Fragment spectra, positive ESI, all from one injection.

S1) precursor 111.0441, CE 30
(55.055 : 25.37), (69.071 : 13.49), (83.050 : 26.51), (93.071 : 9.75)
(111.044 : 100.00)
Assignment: Losses from the precursor: CO to 83.050. Ion C6H7O2+, likely [M+H]+ of C6H6O2; structure open. Estimated probability 0.78. RT 297 s.
Structure candidates for C6H6O2 [M+H]+, most likely first: 6% Hydroquinone, Oc1ccc(O)cc1; 5% Resorcinol, Oc1cccc(O)c1; 5% Catechol, Oc1ccccc1O; 4% methyl (E)-pent-2-en-4-ynoate, C#CC=CC(=O)OC; 80% something else

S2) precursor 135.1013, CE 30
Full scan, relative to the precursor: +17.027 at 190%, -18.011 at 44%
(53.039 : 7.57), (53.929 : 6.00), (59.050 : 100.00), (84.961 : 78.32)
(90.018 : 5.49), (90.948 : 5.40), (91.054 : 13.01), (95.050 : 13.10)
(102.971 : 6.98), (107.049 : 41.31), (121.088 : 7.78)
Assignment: Ion C6H15O3+, likely [M+H]+ of C6H14O3; structure open. RT 297 s.

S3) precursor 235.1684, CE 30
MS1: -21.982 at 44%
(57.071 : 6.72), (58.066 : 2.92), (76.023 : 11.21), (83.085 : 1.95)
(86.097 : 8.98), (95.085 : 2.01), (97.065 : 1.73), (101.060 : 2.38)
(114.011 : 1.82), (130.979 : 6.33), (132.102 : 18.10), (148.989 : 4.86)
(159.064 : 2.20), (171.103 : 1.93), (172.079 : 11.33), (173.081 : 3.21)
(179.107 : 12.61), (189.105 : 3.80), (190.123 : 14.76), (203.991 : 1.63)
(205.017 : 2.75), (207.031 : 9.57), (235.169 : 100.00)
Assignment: Losses from the precursor: C4H8 to 179.107. Fragments with one fitting formula: 86.097 C5H12N+, 58.066 C3H8N+, 57.071 C4H9+. Commonly read as 86.097 (leucine or isoleucine immonium), though other structures fit. RT 298 s.

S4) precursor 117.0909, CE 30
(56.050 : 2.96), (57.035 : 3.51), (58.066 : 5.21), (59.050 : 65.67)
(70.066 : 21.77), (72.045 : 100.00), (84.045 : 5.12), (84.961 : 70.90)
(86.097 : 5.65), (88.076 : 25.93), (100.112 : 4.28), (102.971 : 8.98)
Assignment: The ion at 59.050 would be the monomer if this is a proton-bound dimer. Fragments with one fitting formula: 88.076 C4H10NO+, 72.045 C3H6NO+, 59.050 C3H7O+. The spectrum may be mixed. RT 298 s.

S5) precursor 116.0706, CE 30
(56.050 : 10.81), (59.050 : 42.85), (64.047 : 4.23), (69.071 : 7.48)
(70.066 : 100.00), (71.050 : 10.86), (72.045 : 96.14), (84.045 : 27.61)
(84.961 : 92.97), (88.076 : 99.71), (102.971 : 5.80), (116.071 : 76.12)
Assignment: Losses from the precursor: CO to 88.076, CH4O to 84.045, CH3NO to 71.050, CH2O2 to 70.066. Ion C5H10NO2+, likely [M+H]+ of C5H9NO2; structure open. Estimated probability 0.76. RT 298 s.

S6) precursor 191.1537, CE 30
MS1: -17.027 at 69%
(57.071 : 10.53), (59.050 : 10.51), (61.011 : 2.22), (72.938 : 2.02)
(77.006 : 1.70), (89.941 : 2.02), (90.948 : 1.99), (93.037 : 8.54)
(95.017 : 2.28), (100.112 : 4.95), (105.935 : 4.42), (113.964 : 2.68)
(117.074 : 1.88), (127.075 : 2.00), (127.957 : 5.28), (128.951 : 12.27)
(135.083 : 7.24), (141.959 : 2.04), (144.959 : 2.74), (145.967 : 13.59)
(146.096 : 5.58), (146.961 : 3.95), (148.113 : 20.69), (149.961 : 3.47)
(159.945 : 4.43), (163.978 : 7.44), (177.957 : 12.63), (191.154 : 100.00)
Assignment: Losses from the precursor: C2H7N to 146.096. Fragments with one fitting formula: 148.113 C10H14N+, 100.112 C6H14N+. RT 299 s.

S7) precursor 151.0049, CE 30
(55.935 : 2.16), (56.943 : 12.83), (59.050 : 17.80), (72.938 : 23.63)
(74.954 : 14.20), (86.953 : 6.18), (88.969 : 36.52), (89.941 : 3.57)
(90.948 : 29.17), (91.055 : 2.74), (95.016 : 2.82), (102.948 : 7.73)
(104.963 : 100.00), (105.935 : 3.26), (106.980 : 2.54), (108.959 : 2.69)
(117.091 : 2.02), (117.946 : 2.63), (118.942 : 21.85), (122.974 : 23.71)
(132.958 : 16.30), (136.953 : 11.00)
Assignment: Likely inorganic or metal-containing ion. Estimated probability 0.80. RT 299 s.

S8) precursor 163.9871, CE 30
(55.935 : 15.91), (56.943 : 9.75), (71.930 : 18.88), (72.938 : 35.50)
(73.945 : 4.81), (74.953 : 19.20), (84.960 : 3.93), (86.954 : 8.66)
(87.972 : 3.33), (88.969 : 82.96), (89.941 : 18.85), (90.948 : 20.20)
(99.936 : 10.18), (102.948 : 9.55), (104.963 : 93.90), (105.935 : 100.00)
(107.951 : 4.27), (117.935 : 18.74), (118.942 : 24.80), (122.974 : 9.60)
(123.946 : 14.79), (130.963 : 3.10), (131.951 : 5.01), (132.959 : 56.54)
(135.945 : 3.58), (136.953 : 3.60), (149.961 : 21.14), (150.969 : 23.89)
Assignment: Likely inorganic or metal-containing ion. Estimated probability 0.80. RT 299 s.

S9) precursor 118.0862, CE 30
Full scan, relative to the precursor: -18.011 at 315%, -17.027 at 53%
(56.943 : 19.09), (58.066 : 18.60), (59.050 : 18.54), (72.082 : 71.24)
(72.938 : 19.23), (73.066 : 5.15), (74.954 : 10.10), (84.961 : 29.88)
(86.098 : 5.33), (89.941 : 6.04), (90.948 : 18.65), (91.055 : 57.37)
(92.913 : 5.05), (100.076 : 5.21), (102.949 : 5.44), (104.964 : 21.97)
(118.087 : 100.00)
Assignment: Losses from the precursor: CH2O2 to 72.082, C2H4O2 to 58.066. Ion formula C5H12NO2+; adduct and structure open. RT 300 s.

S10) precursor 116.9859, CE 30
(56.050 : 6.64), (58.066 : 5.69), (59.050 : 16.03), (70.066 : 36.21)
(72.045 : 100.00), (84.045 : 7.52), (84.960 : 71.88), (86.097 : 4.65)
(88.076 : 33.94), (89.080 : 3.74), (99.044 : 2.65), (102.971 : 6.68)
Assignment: Losses from the precursor: CH4O to 84.960. RT 301 s.

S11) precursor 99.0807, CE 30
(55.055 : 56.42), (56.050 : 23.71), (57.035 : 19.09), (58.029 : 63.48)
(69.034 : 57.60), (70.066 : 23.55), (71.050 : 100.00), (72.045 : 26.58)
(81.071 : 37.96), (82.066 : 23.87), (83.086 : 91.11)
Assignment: Losses from the precursor: H2O to 81.071, C2H4 to 71.050, C3H6 to 57.035. Fragments with one fitting formula: 83.086 C6H11+, 81.071 C6H9+, 69.034 C4H5O+. RT 301 s.

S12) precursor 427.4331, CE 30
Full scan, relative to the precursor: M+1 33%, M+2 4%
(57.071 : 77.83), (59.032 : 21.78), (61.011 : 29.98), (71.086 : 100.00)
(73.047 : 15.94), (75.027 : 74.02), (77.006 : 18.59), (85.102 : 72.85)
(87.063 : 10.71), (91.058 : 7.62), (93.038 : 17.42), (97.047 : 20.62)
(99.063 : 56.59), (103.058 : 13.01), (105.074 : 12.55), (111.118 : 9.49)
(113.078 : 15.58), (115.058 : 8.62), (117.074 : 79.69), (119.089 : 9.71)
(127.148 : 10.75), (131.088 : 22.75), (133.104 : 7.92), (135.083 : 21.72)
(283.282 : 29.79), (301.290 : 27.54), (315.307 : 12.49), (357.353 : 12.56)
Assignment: Fragments with one fitting formula: 111.118 C8H15+, 85.102 C6H13+, 71.086 C5H11+. RT 301 s.

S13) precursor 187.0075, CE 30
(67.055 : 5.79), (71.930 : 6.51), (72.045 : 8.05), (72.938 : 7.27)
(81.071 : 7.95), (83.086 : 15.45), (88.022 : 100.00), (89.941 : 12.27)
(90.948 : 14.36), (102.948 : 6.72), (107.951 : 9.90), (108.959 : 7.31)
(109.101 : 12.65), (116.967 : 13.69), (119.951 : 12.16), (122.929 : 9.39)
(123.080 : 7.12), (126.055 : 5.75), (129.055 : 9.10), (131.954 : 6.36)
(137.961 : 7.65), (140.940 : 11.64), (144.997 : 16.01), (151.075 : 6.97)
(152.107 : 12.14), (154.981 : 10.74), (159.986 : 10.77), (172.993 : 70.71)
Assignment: Unassigned. The spectrum may be mixed. RT 301 s.

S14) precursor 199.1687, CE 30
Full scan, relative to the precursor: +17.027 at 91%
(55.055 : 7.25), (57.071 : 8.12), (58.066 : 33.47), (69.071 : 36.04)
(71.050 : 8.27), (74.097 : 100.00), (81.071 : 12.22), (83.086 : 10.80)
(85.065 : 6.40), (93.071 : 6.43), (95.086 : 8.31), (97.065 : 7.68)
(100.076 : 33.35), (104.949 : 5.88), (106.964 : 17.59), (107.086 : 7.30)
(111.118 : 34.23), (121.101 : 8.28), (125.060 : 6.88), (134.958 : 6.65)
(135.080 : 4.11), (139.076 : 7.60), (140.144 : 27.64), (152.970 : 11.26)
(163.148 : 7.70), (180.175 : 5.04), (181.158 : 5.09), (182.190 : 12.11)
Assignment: Best ion formula, uncertain: C12H23O2+. A better scan would help confirm this. Much of the strong signal is not assigned to this ion. RT 302 s.

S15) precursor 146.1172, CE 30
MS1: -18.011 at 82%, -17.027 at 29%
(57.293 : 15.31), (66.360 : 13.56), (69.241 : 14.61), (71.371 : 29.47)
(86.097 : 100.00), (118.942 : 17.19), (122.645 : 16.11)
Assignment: Losses from the precursor: C2H4O2 to 86.097. Ion formula C7H16NO2+; adduct and structure open. A better scan would help confirm this. Much of the strong signal is not assigned to this ion. RT 303 s.

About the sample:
Organism or sample type: Homo sapiens
MS platform: Agilent 6545 QTOF
Sample: extract: 80% methanol; strain: MDA-MB-231; material: breast cancer cells; genotype: control (empty vector); chromatography: Reversed phase; Agilent InfityLab Poroshell 120 SB-C18 (100 x 2.1mm, 2.7um)
Dataset: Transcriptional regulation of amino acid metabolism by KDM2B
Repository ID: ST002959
